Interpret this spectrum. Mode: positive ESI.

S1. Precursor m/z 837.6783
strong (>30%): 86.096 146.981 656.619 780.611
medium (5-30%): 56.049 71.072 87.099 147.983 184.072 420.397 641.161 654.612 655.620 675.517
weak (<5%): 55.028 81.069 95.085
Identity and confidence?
Tentatively the lipid SM 42:1;O2 (C47H95N2O6P, [M+Na]+). (p = 0.56). It comes off at 15.9 min.
Peaks: m/z 56.049 C3H6N+; m/z 81.069 C6H9+; m/z 86.096 C5H12N+; m/z 95.085 C7H11+; m/z 146.981 C2H5NaO4P+

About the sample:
Organism or sample type: Homo sapiens
MS platform: Orbitrap Fusion Lumos
Group: suite 2 material A
Extract: cold ethanol protein precipitation
Method: C18 HSS T3, positive mode
Material: plasma (NIST RM 8231 suite)
Project: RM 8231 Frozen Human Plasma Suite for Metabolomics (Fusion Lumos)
